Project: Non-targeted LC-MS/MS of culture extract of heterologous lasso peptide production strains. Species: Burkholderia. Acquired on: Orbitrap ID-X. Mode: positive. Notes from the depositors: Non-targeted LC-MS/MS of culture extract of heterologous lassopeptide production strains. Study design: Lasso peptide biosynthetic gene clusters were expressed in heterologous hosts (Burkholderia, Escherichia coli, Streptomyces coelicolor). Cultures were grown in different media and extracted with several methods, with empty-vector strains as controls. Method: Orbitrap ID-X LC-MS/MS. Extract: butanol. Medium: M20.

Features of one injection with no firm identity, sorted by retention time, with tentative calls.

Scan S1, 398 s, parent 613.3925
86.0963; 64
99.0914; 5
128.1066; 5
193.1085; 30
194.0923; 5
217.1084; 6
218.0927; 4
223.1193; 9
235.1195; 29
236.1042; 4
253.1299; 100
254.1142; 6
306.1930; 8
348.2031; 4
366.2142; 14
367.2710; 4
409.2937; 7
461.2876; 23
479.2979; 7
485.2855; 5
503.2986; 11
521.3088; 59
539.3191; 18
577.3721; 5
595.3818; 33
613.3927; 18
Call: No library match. No formula scored well. Losses from the precursor: H2O to 595.3818. Small ions: 86.0963 C5H12N+.

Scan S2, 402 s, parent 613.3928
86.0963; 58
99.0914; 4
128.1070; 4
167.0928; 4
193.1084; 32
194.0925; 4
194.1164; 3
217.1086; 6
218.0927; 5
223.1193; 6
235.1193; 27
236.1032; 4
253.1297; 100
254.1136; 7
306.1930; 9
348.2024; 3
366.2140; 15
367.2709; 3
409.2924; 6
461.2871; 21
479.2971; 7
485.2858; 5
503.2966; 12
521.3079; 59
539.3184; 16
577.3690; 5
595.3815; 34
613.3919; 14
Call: Best ion formula, uncertain: C29H53N6O8+. Another ion of the same compound would help confirm this. Estimated probability 0.57.
Assigned peaks: 86.0963: C5H12N+; 99.0914: C5H11N2+; 128.1070: C7H14NO+; 193.1084: C9H13N4O+; 194.0925: C9H12N3O2+; 217.1086: C11H13N4O+; 218.0927: C11H12N3O2+; 223.1193: C10H15N4O2+; 235.1193: C11H15N4O2+; 253.1297: C11H17N4O3+; 254.1136: C11H16N3O4+; 306.1930: C15H24N5O2+; 461.2871: C22H41N2O8+ (loss of C7H12N4); 479.2971: C23H39N6O5+ (loss of C6H14O3); 485.2858: C24H41N2O8+ (loss of C5H12N4); 503.2966: C22H41N5O8+•; 521.3079: C27H43N3O7+•; 539.3184: C25H43N6O7+ (loss of C4H10O); 577.3690: C29H49N6O6+ (loss of 2 H2O); 595.3815: C29H51N6O7+ (loss of H2O); 613.3919: C29H53N6O8+ precursor

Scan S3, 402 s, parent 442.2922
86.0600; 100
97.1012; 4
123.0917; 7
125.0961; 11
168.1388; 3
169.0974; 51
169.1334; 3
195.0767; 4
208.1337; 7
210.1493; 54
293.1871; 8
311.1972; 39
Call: Best ion formula, uncertain: C22H40N3O6+. Estimated probability 0.51.
Assigned peaks: 86.0600: C4H8NO+; 97.1012: C7H13+; 123.0917: C7H11N2+; 125.0961: C8H13O+; 169.0974: C8H13N2O2+; 208.1337: C12H18NO2+; 210.1493: C12H20NO2+; 293.1871: C16H25N2O3+ (loss of C6H15NO3); 311.1972: C16H27N2O4+ (loss of C6H13NO2)

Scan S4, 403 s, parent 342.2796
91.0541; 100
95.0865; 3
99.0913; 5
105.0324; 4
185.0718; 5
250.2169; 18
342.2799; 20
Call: Best ion formula, uncertain: C23H36NO+. Estimated probability 0.83.
Assigned peaks: 91.0541: C7H7+; 250.2169: C16H28NO+ (loss of C7H8); 342.2799: C23H36NO+ precursor
Candidates for C23H35NO [M+H]+, with the chance of each: 1-(8-benzyl-8-azabicyclo[3.2.1]octan-3-yl)nonan-1-one, CCCCCCCCC(=O)C1CC2CCC(C1)N2Cc1ccccc1: 0.26; 1-(9-benzyl-9-azabicyclo[3.3.1]nonan-3-yl)octan-1-one, CCCCCCCC(=O)C1CC2CCCC(C1)N2Cc1ccccc1: 0.13; none of these: 0.61

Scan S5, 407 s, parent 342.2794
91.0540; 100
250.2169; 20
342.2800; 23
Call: Ion C23H36NO+, likely [M+H]+ of C23H35NO; structure open. Estimated probability 0.80.
Assigned peaks: 91.0540: C7H7+; 250.2169: C16H28NO+ (loss of C7H8); 342.2800: C23H36NO+ precursor
Candidates for C23H35NO [M+H]+, with the chance of each: 1-(8-benzyl-8-azabicyclo[3.2.1]octan-3-yl)nonan-1-one, CCCCCCCCC(=O)C1CC2CCC(C1)N2Cc1ccccc1: 0.08; 1-(9-benzyl-9-azabicyclo[3.3.1]nonan-3-yl)octan-1-one, CCCCCCCC(=O)C1CC2CCCC(C1)N2Cc1ccccc1: 0.07; none of these: 0.85

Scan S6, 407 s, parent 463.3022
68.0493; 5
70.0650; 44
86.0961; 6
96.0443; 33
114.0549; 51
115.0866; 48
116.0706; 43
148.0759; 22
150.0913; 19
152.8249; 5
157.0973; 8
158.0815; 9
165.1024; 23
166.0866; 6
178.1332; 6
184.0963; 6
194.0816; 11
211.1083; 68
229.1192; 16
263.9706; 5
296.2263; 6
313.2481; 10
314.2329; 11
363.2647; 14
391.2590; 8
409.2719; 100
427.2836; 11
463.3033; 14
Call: Ion C22H43N2O8+, likely [M+H]+ of C22H42N2O8; structure open. Estimated probability 0.97.
Assigned peaks: 68.0493: C4H6N+; 70.0650: C4H8N+; 86.0961: C5H12N+; 96.0443: C5H6NO+; 114.0549: C5H8NO2+; 115.0866: C5H11N2O+; 116.0706: C5H10NO2+; 148.0759: C9H10NO+; 150.0913: C9H12NO+; 157.0973: C7H13N2O2+; 158.0815: C7H12NO3+; 165.1024: C9H13N2O+; 166.0866: C9H12NO2+; 184.0963: C9H14NO3+; 194.0816: C10H12NO3+; 211.1083: C10H15N2O3+; 229.1192: C10H17N2O4+; 313.2481: C17H33N2O3+ (loss of C5H10O5); 314.2329: C17H32NO4+ (loss of C5H11NO4); 363.2647: C21H35N2O3+ (loss of CH8O5); 391.2590: C22H35N2O4+ (loss of H8O4); 463.3033: C22H43N2O8+ precursor

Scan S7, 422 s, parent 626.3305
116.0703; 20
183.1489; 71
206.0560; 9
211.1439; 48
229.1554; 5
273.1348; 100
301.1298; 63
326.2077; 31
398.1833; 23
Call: Ion C31H44N7O7+, likely [M+H]+ of C31H43N7O7; structure open. Estimated probability 0.82.
Assigned peaks: 116.0703: C5H10NO2+; 183.1489: C10H19N2O+; 206.0560: C9H8N3O3+; 211.1439: C11H19N2O2+; 229.1554: C11H21N2O3+; 273.1348: C14H17N4O2+; 301.1298: C15H17N4O3+; 398.1833: C20H24N5O4+

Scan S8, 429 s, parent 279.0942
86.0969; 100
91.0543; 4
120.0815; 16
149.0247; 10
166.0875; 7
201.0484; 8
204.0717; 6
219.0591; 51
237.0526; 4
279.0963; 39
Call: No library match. No formula scored well. Small ions: 120.0815 C8H10N+, 86.0969 C5H12N+.

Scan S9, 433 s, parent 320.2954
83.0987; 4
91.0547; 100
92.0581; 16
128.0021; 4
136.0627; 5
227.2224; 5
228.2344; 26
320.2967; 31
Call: Ion formula C21H38NO+; adduct and structure open. Likely class: Benzene and substituted derivatives. This scan alone may not settle the call. Estimated probability 0.98.
Assigned peaks: 91.0547: C7H7+; 320.2967: C21H38NO+ precursor

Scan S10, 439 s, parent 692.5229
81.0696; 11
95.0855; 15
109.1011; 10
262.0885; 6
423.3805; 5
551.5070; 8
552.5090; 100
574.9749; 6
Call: Best ion formula, uncertain: C37H75NO8P+. Likely class: Glycerophospholipids. This scan alone may not settle the call. Estimated probability 0.87.
Assigned peaks: 81.0696: C6H9+; 95.0855: C7H11+; 109.1011: C8H13+

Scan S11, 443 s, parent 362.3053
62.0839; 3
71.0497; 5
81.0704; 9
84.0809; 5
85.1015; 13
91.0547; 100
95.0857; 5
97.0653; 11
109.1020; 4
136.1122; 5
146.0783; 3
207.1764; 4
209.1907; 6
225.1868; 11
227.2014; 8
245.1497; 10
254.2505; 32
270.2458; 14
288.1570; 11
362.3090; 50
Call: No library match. No formula scored well. Small ions: 136.1122 C9H14N+, 97.0653 C6H9O+, 95.0857 C7H11+, 91.0547 C7H7+, 85.1015 C6H13+, 81.0704 C6H9+.

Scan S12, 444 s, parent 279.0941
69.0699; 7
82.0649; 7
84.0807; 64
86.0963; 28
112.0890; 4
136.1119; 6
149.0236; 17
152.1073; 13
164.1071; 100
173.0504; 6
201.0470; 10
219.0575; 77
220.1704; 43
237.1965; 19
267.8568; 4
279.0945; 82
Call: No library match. No formula scored well. Small ions: 152.1073 C9H14NO+, 86.0963 C5H12N+, 84.0807 C5H10N+, 82.0649 C5H8N+, 69.0699 C5H9+.

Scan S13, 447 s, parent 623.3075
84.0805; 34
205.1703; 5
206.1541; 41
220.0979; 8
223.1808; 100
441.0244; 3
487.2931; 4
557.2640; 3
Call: Ion C33H43N4O8+, likely [M+H]+ of C33H42N4O8; structure open. Likely class: Benzene and substituted derivatives. Estimated probability 0.85.
Assigned peaks: 84.0805: C5H10N+; 205.1703: C13H21N2+; 206.1541: C13H20NO+; 220.0979: C12H14NO3+; 223.1808: C13H23N2O+

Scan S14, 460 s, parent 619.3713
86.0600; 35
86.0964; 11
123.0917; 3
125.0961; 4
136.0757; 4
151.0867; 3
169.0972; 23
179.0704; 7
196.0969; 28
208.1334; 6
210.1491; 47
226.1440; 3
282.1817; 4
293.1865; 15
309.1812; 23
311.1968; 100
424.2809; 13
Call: Best ion formula, uncertain: C32H51N4O8+. Estimated probability 0.65.
Assigned peaks: 86.0600: C4H8NO+; 86.0964: C5H12N+; 125.0961: C8H13O+; 136.0757: C8H10NO+; 169.0972: C8H13N2O2+; 179.0704: C10H11O3+; 196.0969: C10H14NO3+; 208.1334: C12H18NO2+; 210.1491: C12H20NO2+; 282.1817: C14H24N3O3+; 293.1865: C16H25N2O3+; 309.1812: C16H25N2O4+; 311.1968: C16H27N2O4+; 424.2809: C22H38N3O5+ (loss of C10H13NO3)

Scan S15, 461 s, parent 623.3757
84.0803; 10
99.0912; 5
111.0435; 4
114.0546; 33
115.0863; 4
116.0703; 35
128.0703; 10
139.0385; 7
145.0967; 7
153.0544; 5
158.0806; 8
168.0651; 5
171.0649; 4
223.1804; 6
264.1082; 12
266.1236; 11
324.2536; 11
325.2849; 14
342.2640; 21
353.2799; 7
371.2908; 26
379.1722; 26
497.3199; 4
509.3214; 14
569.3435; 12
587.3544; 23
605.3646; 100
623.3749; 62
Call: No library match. Formula candidates: C29H55N2O12+ (100% of fragment height). If right, neutral C29H54N2O12, [M+H]+. Assuming C29H55N2O12+: main product ions: 605.3646 C29H53N2O11+, 587.3544 C29H51N2O10+, 569.3435 C29H49N2O9+, 509.3214 C27H45N2O7+, 379.1722 C15H27N2O9+, 371.2908 C20H39N2O4+, 353.2799 C20H37N2O3+, 342.2640 C19H36NO4+, 325.2849 C19H37N2O2+, 324.2536 C19H34NO3+, 266.1236 C10H20NO7+, 264.1082 C10H18NO7+, 223.1804 C13H23N2O+, 168.0651 C8H10NO3+, 158.0806 C7H12NO3+, 153.0544 C8H9O3+, 145.0967 C6H13N2O2+, 139.0385 C7H7O3+, 128.0703 C6H10NO2+, 116.0703 C5H10NO2+, 115.0863 C5H11N2O+, 114.0546 C5H8NO2+, 99.0912 C5H11N2+, 84.0803 C5H10N+. Losses from the precursor: H2O to 605.3646, 2 H2O to 587.3544, 3 H2O to 569.3435.

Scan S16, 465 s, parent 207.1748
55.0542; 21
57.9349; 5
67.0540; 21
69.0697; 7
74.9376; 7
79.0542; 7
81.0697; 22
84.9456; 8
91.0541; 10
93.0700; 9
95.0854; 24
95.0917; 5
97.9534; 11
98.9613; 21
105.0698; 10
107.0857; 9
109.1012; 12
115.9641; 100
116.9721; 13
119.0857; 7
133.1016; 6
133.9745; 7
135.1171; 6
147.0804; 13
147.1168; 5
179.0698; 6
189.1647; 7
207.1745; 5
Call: Ion C14H23O+, likely [M+H]+ of C14H22O; structure open. Some main peaks are unassigned, so the spectrum may be mixed.

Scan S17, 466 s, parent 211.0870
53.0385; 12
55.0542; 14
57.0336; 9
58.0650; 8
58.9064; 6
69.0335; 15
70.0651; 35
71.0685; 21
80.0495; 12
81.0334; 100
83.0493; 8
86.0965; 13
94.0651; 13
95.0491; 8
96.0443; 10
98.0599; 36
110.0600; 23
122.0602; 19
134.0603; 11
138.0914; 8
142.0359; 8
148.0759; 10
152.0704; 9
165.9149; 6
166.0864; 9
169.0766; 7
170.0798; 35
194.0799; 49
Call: Best ion formula, uncertain: C13H11N2O+.

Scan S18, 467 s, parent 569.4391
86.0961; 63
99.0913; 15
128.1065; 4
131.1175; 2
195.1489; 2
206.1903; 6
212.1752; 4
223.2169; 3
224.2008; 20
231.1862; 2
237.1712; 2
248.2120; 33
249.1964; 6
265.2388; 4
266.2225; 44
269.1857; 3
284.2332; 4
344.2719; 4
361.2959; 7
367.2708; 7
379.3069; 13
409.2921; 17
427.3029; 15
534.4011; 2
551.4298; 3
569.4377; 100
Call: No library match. Formula candidates: C29H57N6O5+ (100% of fragment height). Small ions: 99.0913 C5H11N2+, 86.0961 C5H12N+.

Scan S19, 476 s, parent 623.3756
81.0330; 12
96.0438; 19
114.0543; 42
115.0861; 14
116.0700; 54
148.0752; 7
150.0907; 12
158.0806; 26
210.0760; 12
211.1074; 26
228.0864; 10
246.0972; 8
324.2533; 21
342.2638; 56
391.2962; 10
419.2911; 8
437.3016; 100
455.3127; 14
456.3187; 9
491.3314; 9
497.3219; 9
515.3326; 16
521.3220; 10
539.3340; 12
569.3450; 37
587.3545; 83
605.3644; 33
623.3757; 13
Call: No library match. Formula candidates: C29H55N2O12+ (90% of fragment height). If right, neutral C29H54N2O12, [M+H]+. Assuming C29H55N2O12+: fragment formulas: 605.3644 C29H53N2O11+, 587.3545 C29H51N2O10+, 569.3450 C29H49N2O9+, 539.3340 C28H47N2O8+, 521.3220 C28H45N2O7+, 515.3326 C26H47N2O8+, 497.3219 C26H45N2O7+, 491.3314 C24H47N2O8+, 456.3187 C21H46NO9+, 455.3127 C24H43N2O6+, 342.2638 C19H36NO4+, 324.2533 C19H34NO3+, 246.0972 C10H16NO6+, 228.0864 C10H14NO5+, 211.1074 C10H15N2O3+, 210.0760 C10H12NO4+, 158.0806 C7H12NO3+, 150.0907 C9H12NO+, 148.0752 C9H10NO+, 116.0700 C5H10NO2+, 115.0861 C5H11N2O+, 114.0543 C5H8NO2+, 96.0438 C5H6NO+, 81.0330 C5H5O+. Losses from the precursor: H2O to 605.3644, 2 H2O to 587.3545, 3 H2O to 569.3450.
